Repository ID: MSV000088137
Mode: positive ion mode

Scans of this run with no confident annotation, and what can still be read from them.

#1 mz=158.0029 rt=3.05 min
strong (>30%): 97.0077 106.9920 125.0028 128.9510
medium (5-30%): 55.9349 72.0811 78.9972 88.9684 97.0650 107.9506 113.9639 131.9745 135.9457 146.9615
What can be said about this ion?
Unassigned.

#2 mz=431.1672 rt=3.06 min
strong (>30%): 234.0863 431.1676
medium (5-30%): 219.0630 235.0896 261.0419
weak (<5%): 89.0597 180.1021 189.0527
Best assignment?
[M+Na]+ of C21H28O8; best candidate, uncertain: COc1cc(C(O)C(CO)Oc2c(OC)cc(CCCO)cc2OC)ccc1O. Estimated probability 0.63.
Annotated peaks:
  89.0597 C4H9O2+
  189.0527 C9H10NaO3+
  219.0630 C10H12NaO4+
  234.0863 C11H15NaO4+•
  431.1676 C21H28NaO8+ (precursor)
Structure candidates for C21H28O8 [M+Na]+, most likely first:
  63% COc1cc(C(O)C(CO)Oc2c(OC)cc(CCCO)cc2OC)ccc1O
  3% COc1cc(C(O)CCO)cc(Oc2c(OC)cc(CCCO)cc2OC)c1O
  34% none of these

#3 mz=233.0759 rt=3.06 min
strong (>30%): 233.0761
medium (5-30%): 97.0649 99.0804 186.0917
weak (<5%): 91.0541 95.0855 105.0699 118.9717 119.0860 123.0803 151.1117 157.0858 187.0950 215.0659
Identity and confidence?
Neutral losses: H2O to 215.0659. Small ions: 119.0860 C9H11+, 105.0699 C8H9+, 91.0541 C7H7+.

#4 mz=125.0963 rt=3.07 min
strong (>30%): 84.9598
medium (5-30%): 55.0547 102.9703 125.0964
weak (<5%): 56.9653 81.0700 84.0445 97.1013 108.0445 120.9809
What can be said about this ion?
Ion formula probably C8H13O+. A better scan would help confirm this. Much of the strong signal is not assigned to this ion.

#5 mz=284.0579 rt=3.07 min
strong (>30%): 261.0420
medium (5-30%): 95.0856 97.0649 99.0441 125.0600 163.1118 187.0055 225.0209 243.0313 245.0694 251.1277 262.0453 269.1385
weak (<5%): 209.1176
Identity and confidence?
Small ions: 125.0600 C7H9O2+, 99.0441 C5H7O2+, 97.0649 C6H9O+, 95.0856 C7H11+.

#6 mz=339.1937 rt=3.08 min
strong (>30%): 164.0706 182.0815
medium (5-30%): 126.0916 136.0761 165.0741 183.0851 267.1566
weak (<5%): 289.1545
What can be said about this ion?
Small ions: 136.0761 C8H10NO+, 126.0916 C7H12NO+.

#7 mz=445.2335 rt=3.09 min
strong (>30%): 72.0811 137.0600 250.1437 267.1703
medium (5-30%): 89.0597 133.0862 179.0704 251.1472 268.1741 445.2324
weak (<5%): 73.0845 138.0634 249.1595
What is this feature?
[M+H]+ of C24H32N2O6; best candidate, uncertain: JBIR-94, COc1cc(CCC(=O)NCCCCNC(=O)CCc2ccc(O)c(OC)c2)ccc1O. Likely class: Phenols. Estimated probability 0.69.
Annotated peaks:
  72.0811 C4H10N+
  137.0600 C8H9O2+
  179.0704 C10H11O3+
  250.1437 C14H20NO3+ (C10H13NO3 lost)
  267.1703 C14H23N2O3+ (C10H10O3 lost)
  445.2324 C24H33N2O6+ (precursor)
Structure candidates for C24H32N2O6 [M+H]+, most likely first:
  69% JBIR-94, COc1cc(CCC(=O)NCCCCNC(=O)CCc2ccc(O)c(OC)c2)ccc1O
  31% none of these

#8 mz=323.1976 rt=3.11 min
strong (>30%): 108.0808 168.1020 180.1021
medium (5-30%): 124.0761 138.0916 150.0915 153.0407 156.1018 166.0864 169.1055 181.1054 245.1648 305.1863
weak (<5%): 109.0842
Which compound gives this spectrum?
Ion formula probably C17H27N2O4+. Estimated probability 0.64.
Annotated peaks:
  108.0808 C7H10N+
  124.0761 C7H10NO+ (C10H17NO3 lost)
  138.0916 C8H12NO+ (C9H15NO3 lost)
  150.0915 C9H12NO+ (C8H15NO3 lost)
  156.1018 C8H14NO2+ (C9H13NO2 lost)
  166.0864 C9H12NO2+ (C8H15NO2 lost)
  168.1020 C9H14NO2+ (C8H13NO2 lost)
  180.1021 C10H14NO2+ (C7H13NO2 lost)
  245.1648 C15H21N2O+ (C2H6O3 lost)
  305.1863 C17H25N2O3+ (H2O lost)

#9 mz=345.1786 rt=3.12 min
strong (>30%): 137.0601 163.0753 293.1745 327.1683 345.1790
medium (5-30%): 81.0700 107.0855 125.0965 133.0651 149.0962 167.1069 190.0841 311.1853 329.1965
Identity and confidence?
Ion formula probably C17H26N2NaO4+. This ion alone may not settle the call. Estimated probability 0.69.
Annotated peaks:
  81.0700 C6H9+
  107.0855 C8H11+
  125.0965 C8H13O+
  133.0651 C9H9O+
  137.0601 C8H9O2+
  149.0962 C10H13O+ (C7H13N2NaO3 lost)
  163.0753 C10H11O2+ (C7H15N2NaO2 lost)
  167.1069 C10H15O2+ (C7H11N2NaO2 lost)
  190.0841 C9H13NNaO2+ (C8H13NO2 lost)
  293.1745 C17H25O4+ (HN2Na lost)
  327.1683 C17H24N2NaO3+ (H2O lost)
  345.1790 C17H26N2NaO4+ (precursor)

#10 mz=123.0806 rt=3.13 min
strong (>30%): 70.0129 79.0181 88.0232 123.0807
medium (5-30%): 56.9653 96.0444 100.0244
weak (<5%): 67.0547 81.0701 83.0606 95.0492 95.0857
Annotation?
C8H11O+; most likely C8H10O as [M+H]+. No structure assigned.

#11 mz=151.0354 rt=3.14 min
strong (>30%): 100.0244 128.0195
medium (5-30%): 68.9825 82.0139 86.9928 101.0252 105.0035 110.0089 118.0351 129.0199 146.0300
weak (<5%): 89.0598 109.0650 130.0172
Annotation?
Reads as magnesium adduct ion (MgC5H7N2O2+). Estimated probability 0.79.

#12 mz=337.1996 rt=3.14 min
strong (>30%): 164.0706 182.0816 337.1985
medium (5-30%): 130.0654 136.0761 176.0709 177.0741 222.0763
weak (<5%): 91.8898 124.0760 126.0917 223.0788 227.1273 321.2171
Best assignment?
Small ions: 136.0761 C8H10NO+, 130.0654 C9H8N+, 124.0760 C7H10NO+.

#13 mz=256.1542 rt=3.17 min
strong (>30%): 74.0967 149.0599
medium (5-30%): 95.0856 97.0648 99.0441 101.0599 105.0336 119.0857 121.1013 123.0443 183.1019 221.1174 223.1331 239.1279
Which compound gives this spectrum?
The ion is C13H22NO4+. Likely class: Benzene and substituted derivatives. Estimated probability 0.99.
Annotated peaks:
  95.0856 C7H11+ (C6H11NO4 lost)
  97.0648 C6H9O+ (C7H13NO3 lost)
  99.0441 C5H7O2+ (C8H15NO2 lost)
  101.0599 C5H9O2+ (C8H13NO2 lost)
  105.0336 C7H5O+ (C6H17NO3 lost)
  119.0857 C9H11+ (C4H11NO4 lost)
  121.1013 C9H13+ (C4H9NO4 lost)
  123.0443 C7H7O2+ (C6H15NO2 lost)
  183.1019 C10H15O3+ (C3H7NO lost)
  221.1174 C13H17O3+ (H2O + NH3 lost)
  239.1279 C13H19O4+ (NH3 lost)

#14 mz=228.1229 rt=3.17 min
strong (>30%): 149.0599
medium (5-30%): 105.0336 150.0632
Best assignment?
Likely 2-(2-Hydroxyethoxy)ethyl benzoate, O=C(OCCOCCO)c1ccccc1 (C11H14O4, [M+NH4]+). Likely class: Benzene and substituted derivatives. Estimated probability 0.82.
Annotated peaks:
  105.0336 C7H5O+ benzoyl
  149.0599 C9H9O2+ (*CCOC(=O)c1ccccc1)
Structure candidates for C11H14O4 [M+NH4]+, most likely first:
  82% 2-(2-Hydroxyethoxy)ethyl benzoate, O=C(OCCOCCO)c1ccccc1
  18% none of these

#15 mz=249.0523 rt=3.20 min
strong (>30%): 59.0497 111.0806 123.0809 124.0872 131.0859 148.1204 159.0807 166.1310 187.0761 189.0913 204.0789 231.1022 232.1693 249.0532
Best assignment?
Ion formula probably C11H14KO4+. A better scan would help confirm this.
